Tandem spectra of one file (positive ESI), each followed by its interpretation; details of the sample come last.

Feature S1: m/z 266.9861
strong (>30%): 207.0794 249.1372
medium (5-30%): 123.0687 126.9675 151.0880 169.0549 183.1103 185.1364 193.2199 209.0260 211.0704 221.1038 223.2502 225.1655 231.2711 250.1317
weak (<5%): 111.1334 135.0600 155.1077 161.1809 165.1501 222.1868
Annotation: Reads as inorganic or metal-containing ion. This scan alone may not settle the call. It comes off at 5123 s.

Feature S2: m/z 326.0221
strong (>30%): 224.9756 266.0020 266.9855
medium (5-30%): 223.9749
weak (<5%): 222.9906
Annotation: Reads as inorganic or metal-containing ion. It comes off at 5138 s.

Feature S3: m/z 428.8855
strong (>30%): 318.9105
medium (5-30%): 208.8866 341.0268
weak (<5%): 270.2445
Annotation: Reads as inorganic or metal-containing ion. This scan alone may not settle the call. It comes off at 5188 s.

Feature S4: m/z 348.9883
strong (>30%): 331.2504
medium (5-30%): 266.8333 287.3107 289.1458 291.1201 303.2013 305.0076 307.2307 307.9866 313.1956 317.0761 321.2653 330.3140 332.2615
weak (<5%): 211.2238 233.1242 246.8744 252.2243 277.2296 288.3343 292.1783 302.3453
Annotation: Reads as inorganic or metal-containing ion. This scan alone may not settle the call. It comes off at 5221 s.

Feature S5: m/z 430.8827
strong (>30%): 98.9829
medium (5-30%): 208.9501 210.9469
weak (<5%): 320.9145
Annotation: Reads as inorganic or metal-containing ion. It comes off at 5227 s.

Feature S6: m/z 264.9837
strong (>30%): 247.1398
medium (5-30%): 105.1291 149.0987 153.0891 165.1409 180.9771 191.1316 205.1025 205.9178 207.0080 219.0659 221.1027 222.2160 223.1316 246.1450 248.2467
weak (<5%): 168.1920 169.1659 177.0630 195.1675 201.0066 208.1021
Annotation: Reads as inorganic or metal-containing ion. This scan alone may not settle the call. It comes off at 5107 s.

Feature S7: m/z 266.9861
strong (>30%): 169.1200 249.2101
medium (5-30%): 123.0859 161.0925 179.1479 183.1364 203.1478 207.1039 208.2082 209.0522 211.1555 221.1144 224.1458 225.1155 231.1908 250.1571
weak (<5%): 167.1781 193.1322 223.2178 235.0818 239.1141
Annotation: Reads as inorganic or metal-containing ion. This scan alone may not settle the call. It comes off at 5055 s.

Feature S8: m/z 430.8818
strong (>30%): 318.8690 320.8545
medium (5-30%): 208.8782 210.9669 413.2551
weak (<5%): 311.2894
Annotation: Reads as inorganic or metal-containing ion. This scan alone may not settle the call. It comes off at 5099 s.

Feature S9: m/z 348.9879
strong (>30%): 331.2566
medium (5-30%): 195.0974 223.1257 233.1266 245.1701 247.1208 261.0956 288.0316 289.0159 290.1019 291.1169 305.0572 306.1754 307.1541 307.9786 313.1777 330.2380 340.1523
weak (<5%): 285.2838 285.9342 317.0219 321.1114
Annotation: Reads as inorganic or metal-containing ion. This scan alone may not settle the call. It comes off at 5091 s.

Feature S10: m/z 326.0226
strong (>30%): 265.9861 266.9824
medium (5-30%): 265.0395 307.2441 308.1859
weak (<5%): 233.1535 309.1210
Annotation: Reads as inorganic or metal-containing ion. It comes off at 5200 s.

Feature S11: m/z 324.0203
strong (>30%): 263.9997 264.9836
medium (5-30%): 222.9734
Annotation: Formula candidates: C10H14NO7S2+, score 0.24. Precursor loses C2H4O2 to 263.9997. It comes off at 5077 s.

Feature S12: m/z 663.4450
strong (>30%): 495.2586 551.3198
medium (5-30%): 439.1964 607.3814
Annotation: Formula candidates: C38H63O9+, score 0.25. Precursor loses C4H8 to 607.3814. It comes off at 5149 s.

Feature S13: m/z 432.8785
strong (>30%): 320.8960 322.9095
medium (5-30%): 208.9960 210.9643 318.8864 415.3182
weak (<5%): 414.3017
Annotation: Reads as inorganic or metal-containing ion. It comes off at 5147 s.

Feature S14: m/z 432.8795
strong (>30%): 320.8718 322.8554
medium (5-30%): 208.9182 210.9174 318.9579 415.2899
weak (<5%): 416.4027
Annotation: Reads as inorganic or metal-containing ion. This scan alone may not settle the call. It comes off at 5079 s.

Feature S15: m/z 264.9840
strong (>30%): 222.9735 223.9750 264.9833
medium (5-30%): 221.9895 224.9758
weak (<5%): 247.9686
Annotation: Reads as inorganic or metal-containing ion. It comes off at 5047 s.

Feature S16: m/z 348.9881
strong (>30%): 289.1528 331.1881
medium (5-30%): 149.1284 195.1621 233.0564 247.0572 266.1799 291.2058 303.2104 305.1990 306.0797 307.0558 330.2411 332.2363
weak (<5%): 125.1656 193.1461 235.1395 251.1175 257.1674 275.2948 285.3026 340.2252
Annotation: Reads as inorganic or metal-containing ion. This scan alone may not settle the call. It comes off at 5159 s.

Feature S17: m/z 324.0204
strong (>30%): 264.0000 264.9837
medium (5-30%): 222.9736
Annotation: Reads as inorganic or metal-containing ion. This scan alone may not settle the call. It comes off at 5205 s.

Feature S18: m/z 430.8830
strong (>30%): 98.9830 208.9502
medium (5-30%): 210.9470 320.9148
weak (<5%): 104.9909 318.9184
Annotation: Reads as inorganic or metal-containing ion. It comes off at 5038 s.

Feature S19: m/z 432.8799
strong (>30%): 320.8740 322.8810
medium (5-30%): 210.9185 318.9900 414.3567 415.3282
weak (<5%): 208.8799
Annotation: Ion formula probably C15H7BrNaO5S2+. This scan alone may not settle the call. Much of the strong signal is not assigned to this ion. It comes off at 5207 s.

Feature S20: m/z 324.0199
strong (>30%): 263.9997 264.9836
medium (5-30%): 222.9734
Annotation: Formula candidates: C10H14NO7S2+, score 0.09. Precursor loses C2H4O2 to 263.9997. It comes off at 5144 s.

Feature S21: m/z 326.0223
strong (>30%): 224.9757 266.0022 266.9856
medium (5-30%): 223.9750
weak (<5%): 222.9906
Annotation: Reads as inorganic or metal-containing ion. It comes off at 5071 s.

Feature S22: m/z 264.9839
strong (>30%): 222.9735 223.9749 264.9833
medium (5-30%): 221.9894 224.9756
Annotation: Reads as inorganic or metal-containing ion. It comes off at 5194 s.

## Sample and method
Organism: Homo sapiens
MS platform: LTQ Orbitrap Velos
Study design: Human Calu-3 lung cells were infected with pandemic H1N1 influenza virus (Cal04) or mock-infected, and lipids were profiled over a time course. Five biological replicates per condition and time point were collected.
Time: 36 h
Treatment: pandemic H1N1 influenza virus (Cal04)
Method: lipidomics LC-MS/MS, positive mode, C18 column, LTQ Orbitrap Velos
Material: cultured lung cells, lipid extract
Extract: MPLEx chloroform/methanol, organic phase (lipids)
Strain: Calu-3
Title: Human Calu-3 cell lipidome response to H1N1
